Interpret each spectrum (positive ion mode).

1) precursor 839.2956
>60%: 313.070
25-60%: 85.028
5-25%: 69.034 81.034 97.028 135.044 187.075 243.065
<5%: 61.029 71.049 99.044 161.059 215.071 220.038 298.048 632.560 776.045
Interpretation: [M+H]+ of C39H50O20; a weak lead is COc1ccc(-c2oc3c(CC=C(C)C)c(OC4OC(CO)C(O)C(O)C4O)cc(O)c3c(=O)c2OC2OC(CO)C(O)C(O)C2OC2OC(C)C(O)C(O)C2O)cc1 or something close to it.
Fragment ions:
69.034: C4H5O+
81.034: C5H5O+
85.028: C4H5O2+
97.028: C5H5O2+
135.044: C8H7O2+
187.075: C12H11O2+
243.065: C14H11O4+
313.070: C17H13O6+
Structure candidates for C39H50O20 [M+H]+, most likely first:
COc1ccc(-c2oc3c(CC=C(C)C)c(OC4OC(CO)C(O)C(O)C4O)cc(O)c3c(=O)c2OC2OC(CO)C(O)C(O)C2OC2OC(C)C(O)C(O)C2O)cc1 0.15
Epimedin A1, COc1ccc(-c2oc3c(CC=C(C)C)c(OC4OC(CO)C(O)C(O)C4O)cc(O)c3c(=O)c2OC2OC(C)C(O)C(OC3OC(CO)C(O)C(O)C3O)C2O)cc1 0.06
Epimedin A, COc1ccc(-c2oc3c(CC=C(C)C)c(OC4OC(CO)C(O)C(O)C4O)cc(O)c3c(=O)c2OC2OC(C)C(O)C(O)C2OC2OC(CO)C(O)C(O)C2O)cc1 0.04
none of these 0.75

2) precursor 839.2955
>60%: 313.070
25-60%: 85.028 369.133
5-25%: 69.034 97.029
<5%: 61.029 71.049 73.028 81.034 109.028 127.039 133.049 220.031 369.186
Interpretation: [M+H]+ of C39H50O20; a weak lead is COc1ccc(-c2oc3c(CC=C(C)C)c(OC4OC(CO)C(O)C(O)C4O)cc(O)c3c(=O)c2OC2OC(CO)C(O)C(O)C2OC2OC(C)C(O)C(O)C2O)cc1 or something close to it. Class: Flavonoids.
Fragment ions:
69.034: C4H5O+
71.049: C4H7O+
85.028: C4H5O2+
97.029: C5H5O2+
313.070: C17H13O6+
369.133: C21H21O6+
Structure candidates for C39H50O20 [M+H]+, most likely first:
Epimedin A1, COc1ccc(-c2oc3c(CC=C(C)C)c(OC4OC(CO)C(O)C(O)C4O)cc(O)c3c(=O)c2OC2OC(C)C(O)C(OC3OC(CO)C(O)C(O)C3O)C2O)cc1 0.21
COc1ccc(-c2oc3c(CC=C(C)C)c(OC4OC(CO)C(O)C(O)C4O)cc(O)c3c(=O)c2OC2OC(CO)C(O)C(O)C2OC2OC(C)C(O)C(O)C2O)cc1 0.14
none of these 0.65

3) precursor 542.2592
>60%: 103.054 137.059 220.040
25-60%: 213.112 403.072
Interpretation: The ion is C26H40NO11+. This scan alone may not settle the call.
Fragment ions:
103.054: C8H7+
137.059: C8H9O2+
213.112: C11H17O4+

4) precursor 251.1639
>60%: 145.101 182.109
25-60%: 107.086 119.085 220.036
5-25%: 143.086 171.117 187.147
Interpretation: Ion C15H23O3+, likely [M+H]+ of C15H22O3; structure open.
Fragment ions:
107.086: C8H11+
119.085: C9H11+
145.101: C11H13+
171.117: C13H15+
182.109: C14H14+•

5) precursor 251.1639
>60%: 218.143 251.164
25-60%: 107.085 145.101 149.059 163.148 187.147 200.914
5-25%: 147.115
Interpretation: Ion formula probably C15H23O3+.
Fragment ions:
107.085: C8H11+
145.101: C11H13+
149.059: C9H9O2+
163.148: C12H19+
187.147: C14H19+
251.164: C15H23O3+ (precursor)
Structure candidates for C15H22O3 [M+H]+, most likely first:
Drechslerine D, C=C1C2C3C(=O)OCC3C1(C)CCC2C(C)(C)O 0.09
CC(=O)C1CC23CC(=O)OC2(CCC3C)C1(C)C 0.04
C=C1C(O)CC=C(C(=O)O)CCC2C1CC2(C)C 0.03
none of these 0.84

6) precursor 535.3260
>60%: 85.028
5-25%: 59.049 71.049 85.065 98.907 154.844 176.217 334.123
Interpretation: [M+H]+ of C30H46O8; a weak lead is Neriifolin, COC1C(O)C(C)OC(OC2CCC3(C)C(CCC4C3CCC3(C)C(C5=CC(=O)OC5)CCC43O)C2)C1O or something close to it.
Fragment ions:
59.049: C3H7O+
71.049: C4H7O+
85.028: C4H5O2+
85.065: C5H9O+
Structure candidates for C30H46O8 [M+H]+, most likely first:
Neriifolin, COC1C(O)C(C)OC(OC2CCC3(C)C(CCC4C3CCC3(C)C(C5=CC(=O)OC5)CCC43O)C2)C1O 0.55
COC1C(OC2CCC3(C)C(CCC4C3CCC3(C)C(C5=CC(=O)OC5)CCC43O)C2)OC(C)C(O)C1O 0.07
none of these 0.38

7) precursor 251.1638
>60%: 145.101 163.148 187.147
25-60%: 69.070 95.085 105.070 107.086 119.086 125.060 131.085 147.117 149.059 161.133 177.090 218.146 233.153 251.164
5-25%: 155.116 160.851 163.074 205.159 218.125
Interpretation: Ion C15H23O3+, likely [M+H]+ of C15H22O3; structure open.
Fragment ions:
69.070: C5H9+
95.085: C7H11+
105.070: C8H9+
107.086: C8H11+
119.086: C9H11+
125.060: C7H9O2+
131.085: C10H11+
145.101: C11H13+
147.117: C11H15+
149.059: C9H9O2+
161.133: C12H17+
163.148: C12H19+
177.090: C11H13O2+
187.147: C14H19+
205.159: C14H21O+
233.153: C15H21O2+
251.164: C15H23O3+ (precursor)

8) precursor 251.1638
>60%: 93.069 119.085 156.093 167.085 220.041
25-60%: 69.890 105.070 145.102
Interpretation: Ion C15H23O3+, likely [M+H]+ of C15H22O3; structure open. This scan alone may not settle the call.
Fragment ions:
93.069: C7H9+
105.070: C8H9+
119.085: C9H11+
145.102: C11H13+
156.093: C12H12+•
167.085: C13H11+

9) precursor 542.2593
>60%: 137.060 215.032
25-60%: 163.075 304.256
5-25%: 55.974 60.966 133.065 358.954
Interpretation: The ion is C26H40NO11+. This scan alone may not settle the call.

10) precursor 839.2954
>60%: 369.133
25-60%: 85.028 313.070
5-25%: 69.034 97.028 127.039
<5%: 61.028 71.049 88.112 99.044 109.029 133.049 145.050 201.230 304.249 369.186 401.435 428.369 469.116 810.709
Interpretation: [M+H]+ of C39H50O20; a weak lead is COc1ccc(-c2oc3c(CC=C(C)C)c(OC4OC(CO)C(O)C(O)C4O)cc(O)c3c(=O)c2OC2OC(CO)C(O)C(O)C2OC2OC(C)C(O)C(O)C2O)cc1 or something close to it. Class: Flavonoids.
Fragment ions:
69.034: C4H5O+
71.049: C4H7O+
85.028: C4H5O2+
97.028: C5H5O2+
127.039: C6H7O3+
313.070: C17H13O6+
369.133: C21H21O6+
Structure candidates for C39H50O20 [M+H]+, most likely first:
Epimedin A1, COc1ccc(-c2oc3c(CC=C(C)C)c(OC4OC(CO)C(O)C(O)C4O)cc(O)c3c(=O)c2OC2OC(C)C(O)C(OC3OC(CO)C(O)C(O)C3O)C2O)cc1 0.21
COc1ccc(-c2oc3c(CC=C(C)C)c(OC4OC(CO)C(O)C(O)C4O)cc(O)c3c(=O)c2OC2OC(CO)C(O)C(O)C2OC2OC(C)C(O)C(O)C2O)cc1 0.14
none of these 0.65

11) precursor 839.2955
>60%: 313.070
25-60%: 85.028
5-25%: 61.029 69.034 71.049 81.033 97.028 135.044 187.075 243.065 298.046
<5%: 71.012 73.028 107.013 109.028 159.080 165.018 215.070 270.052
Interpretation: [M+H]+ of C39H50O20; a weak lead is COc1ccc(-c2oc3c(CC=C(C)C)c(OC4OC(CO)C(O)C(O)C4O)cc(O)c3c(=O)c2OC2OC(CO)C(O)C(O)C2OC2OC(C)C(O)C(O)C2O)cc1 or something close to it. Class: Flavonoids.
Fragment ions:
61.029: C2H5O2+
69.034: C4H5O+
71.049: C4H7O+
81.033: C5H5O+
85.028: C4H5O2+
97.028: C5H5O2+
135.044: C8H7O2+
187.075: C12H11O2+
243.065: C14H11O4+
313.070: C17H13O6+
Structure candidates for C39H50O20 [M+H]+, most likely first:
COc1ccc(-c2oc3c(CC=C(C)C)c(OC4OC(CO)C(O)C(O)C4O)cc(O)c3c(=O)c2OC2OC(CO)C(O)C(O)C2OC2OC(C)C(O)C(O)C2O)cc1 0.15
Epimedin A1, COc1ccc(-c2oc3c(CC=C(C)C)c(OC4OC(CO)C(O)C(O)C4O)cc(O)c3c(=O)c2OC2OC(C)C(O)C(OC3OC(CO)C(O)C(O)C3O)C2O)cc1 0.06
Epimedin A, COc1ccc(-c2oc3c(CC=C(C)C)c(OC4OC(CO)C(O)C(O)C4O)cc(O)c3c(=O)c2OC2OC(C)C(O)C(O)C2OC2OC(CO)C(O)C(O)C2O)cc1 0.04
none of these 0.75

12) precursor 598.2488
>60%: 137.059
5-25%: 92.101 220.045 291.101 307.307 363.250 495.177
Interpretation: Ion C28H40NO13+, likely [M+NH4]+ of C28H36O13; structure open. This scan alone may not settle the call.
Fragment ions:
137.059: C8H9O2+
220.045: C7H10NO7+
Structure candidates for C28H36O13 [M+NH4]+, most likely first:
COc1cc(C(O)C2COC(c3ccc(OC4OC(CO)C(O)C(O)C4O)c(OC)c3)C2COC(C)=O)ccc1O 0.07
COc1cc(CC2(OC(C)=O)COC(c3ccc(O)c(OC)c3)C2COC2OC(CO)C(O)C(O)C2O)ccc1O (in silico) 0.03
none of these 0.90

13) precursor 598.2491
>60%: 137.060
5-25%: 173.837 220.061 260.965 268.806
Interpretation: Ion C28H40NO13+, likely [M+NH4]+ of C28H36O13; structure open. This scan alone may not settle the call.
Fragment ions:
137.060: C8H9O2+
220.061: C11H10NO4+
Structure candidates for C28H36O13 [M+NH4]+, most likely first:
COc1cc(C(O)C2COC(c3ccc(OC4OC(CO)C(O)C(O)C4O)c(OC)c3)C2COC(C)=O)ccc1O 0.07
COc1cc(CC2(OC(C)=O)COC(c3ccc(O)c(OC)c3)C2COC2OC(CO)C(O)C(O)C2O)ccc1O (in silico) 0.03
none of these 0.90

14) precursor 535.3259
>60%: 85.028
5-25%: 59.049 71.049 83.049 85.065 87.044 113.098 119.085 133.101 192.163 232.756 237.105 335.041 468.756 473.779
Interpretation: [M+H]+ of C30H46O8; a weak lead is Neriifolin, COC1C(O)C(C)OC(OC2CCC3(C)C(CCC4C3CCC3(C)C(C5=CC(=O)OC5)CCC43O)C2)C1O or something close to it. Class: Steroids and steroid derivatives.
Fragment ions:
59.049: C3H7O+
71.049: C4H7O+
83.049: C5H7O+
85.028: C4H5O2+
85.065: C5H9O+
87.044: C4H7O2+
119.085: C9H11+
133.101: C10H13+
Structure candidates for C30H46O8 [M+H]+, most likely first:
Neriifolin, COC1C(O)C(C)OC(OC2CCC3(C)C(CCC4C3CCC3(C)C(C5=CC(=O)OC5)CCC43O)C2)C1O 0.34
COC1C(OC2CCC3(C)C(CCC4C3CCC3(C)C(C5=CC(=O)OC5)CCC43O)C2)OC(C)C(O)C1O 0.04
none of these 0.62

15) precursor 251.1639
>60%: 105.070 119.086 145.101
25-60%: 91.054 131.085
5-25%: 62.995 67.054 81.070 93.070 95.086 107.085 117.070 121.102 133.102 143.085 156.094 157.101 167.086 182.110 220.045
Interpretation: Ion C15H23O3+, likely [M+H]+ of C15H22O3; structure open.
Fragment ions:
67.054: C5H7+
81.070: C6H9+
91.054: C7H7+
93.070: C7H9+
95.086: C7H11+
105.070: C8H9+
107.085: C8H11+
117.070: C9H9+
119.086: C9H11+
121.102: C9H13+
131.085: C10H11+
133.102: C10H13+
145.101: C11H13+
156.094: C12H12+•
157.101: C12H13+
167.086: C13H11+

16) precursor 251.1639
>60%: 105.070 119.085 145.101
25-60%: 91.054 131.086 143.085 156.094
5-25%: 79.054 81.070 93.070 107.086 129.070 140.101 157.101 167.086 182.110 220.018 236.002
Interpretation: Ion C15H23O3+, likely [M+H]+ of C15H22O3; structure open.
Fragment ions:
79.054: C6H7+
81.070: C6H9+
91.054: C7H7+
93.070: C7H9+
105.070: C8H9+
107.086: C8H11+
119.085: C9H11+
129.070: C10H9+
131.086: C10H11+
145.101: C11H13+
156.094: C12H12+•
157.101: C12H13+
167.086: C13H11+

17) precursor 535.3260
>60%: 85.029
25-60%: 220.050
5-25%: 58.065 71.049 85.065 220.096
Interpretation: [M+H]+ of C30H46O8; a weak lead is Neriifolin, COC1C(O)C(C)OC(OC2CCC3(C)C(CCC4C3CCC3(C)C(C5=CC(=O)OC5)CCC43O)C2)C1O or something close to it.
Fragment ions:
71.049: C4H7O+
85.029: C4H5O2+
85.065: C5H9O+
Structure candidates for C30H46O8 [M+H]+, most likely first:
Neriifolin, COC1C(O)C(C)OC(OC2CCC3(C)C(CCC4C3CCC3(C)C(C5=CC(=O)OC5)CCC43O)C2)C1O 0.55
none of these 0.45

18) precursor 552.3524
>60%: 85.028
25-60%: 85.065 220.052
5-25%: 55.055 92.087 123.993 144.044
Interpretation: Ion formula probably C30H50NO8+.
Fragment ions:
55.055: C4H7+
85.028: C4H5O2+
85.065: C5H9O+
220.052: C15H8O2+•

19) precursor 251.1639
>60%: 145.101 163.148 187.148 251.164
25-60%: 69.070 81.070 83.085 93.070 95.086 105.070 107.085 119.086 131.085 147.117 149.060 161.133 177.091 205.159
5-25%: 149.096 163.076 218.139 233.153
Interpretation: Ion C15H23O3+, likely [M+H]+ of C15H22O3; structure open.
Fragment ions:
69.070: C5H9+
81.070: C6H9+
83.085: C6H11+
93.070: C7H9+
95.086: C7H11+
105.070: C8H9+
107.085: C8H11+
119.086: C9H11+
131.085: C10H11+
145.101: C11H13+
147.117: C11H15+
149.060: C9H9O2+
149.096: C10H13O+
161.133: C12H17+
163.076: C10H11O2+
163.148: C12H19+
177.091: C11H13O2+
187.148: C14H19+
205.159: C14H21O+
233.153: C15H21O2+
251.164: C15H23O3+ (precursor)

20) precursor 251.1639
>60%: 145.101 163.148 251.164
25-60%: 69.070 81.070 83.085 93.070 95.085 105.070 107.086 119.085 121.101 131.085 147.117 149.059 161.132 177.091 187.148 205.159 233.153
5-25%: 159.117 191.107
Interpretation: Ion C15H23O3+, likely [M+H]+ of C15H22O3; structure open.
Fragment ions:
69.070: C5H9+
81.070: C6H9+
83.085: C6H11+
93.070: C7H9+
95.085: C7H11+
105.070: C8H9+
107.086: C8H11+
119.085: C9H11+
121.101: C9H13+
131.085: C10H11+
145.101: C11H13+
147.117: C11H15+
149.059: C9H9O2+
159.117: C12H15+
161.132: C12H17+
163.148: C12H19+
177.091: C11H13O2+
187.148: C14H19+
191.107: C12H15O2+
205.159: C14H21O+
233.153: C15H21O2+
251.164: C15H23O3+ (precursor)

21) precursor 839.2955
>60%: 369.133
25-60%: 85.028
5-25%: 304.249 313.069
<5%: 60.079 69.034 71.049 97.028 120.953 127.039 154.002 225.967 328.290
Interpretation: [M+H]+ of C39H50O20; a weak lead is COc1ccc(-c2oc3c(CC=C(C)C)c(OC4OC(CO)C(O)C(O)C4O)cc(O)c3c(=O)c2OC2OC(CO)C(O)C(O)C2OC2OC(C)C(O)C(O)C2O)cc1 or something close to it. Class: Flavonoids.
Fragment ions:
69.034: C4H5O+
85.028: C4H5O2+
97.028: C5H5O2+
127.039: C6H7O3+
369.133: C21H21O6+
Structure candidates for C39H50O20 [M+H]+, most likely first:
Epimedin A1, COc1ccc(-c2oc3c(CC=C(C)C)c(OC4OC(CO)C(O)C(O)C4O)cc(O)c3c(=O)c2OC2OC(C)C(O)C(OC3OC(CO)C(O)C(O)C3O)C2O)cc1 0.21
COc1ccc(-c2oc3c(CC=C(C)C)c(OC4OC(CO)C(O)C(O)C4O)cc(O)c3c(=O)c2OC2OC(CO)C(O)C(O)C2OC2OC(C)C(O)C(O)C2O)cc1 0.14
none of these 0.65

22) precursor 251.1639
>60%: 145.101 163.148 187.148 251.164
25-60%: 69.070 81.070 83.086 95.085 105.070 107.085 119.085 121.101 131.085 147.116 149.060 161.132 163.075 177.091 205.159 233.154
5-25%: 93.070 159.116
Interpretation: Ion C15H23O3+, likely [M+H]+ of C15H22O3; structure open.
Fragment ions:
69.070: C5H9+
81.070: C6H9+
83.086: C6H11+
93.070: C7H9+
95.085: C7H11+
105.070: C8H9+
107.085: C8H11+
119.085: C9H11+
121.101: C9H13+
131.085: C10H11+
145.101: C11H13+
147.116: C11H15+
149.060: C9H9O2+
159.116: C12H15+
161.132: C12H17+
163.075: C10H11O2+
163.148: C12H19+
177.091: C11H13O2+
187.148: C14H19+
205.159: C14H21O+
233.154: C15H21O2+
251.164: C15H23O3+ (precursor)
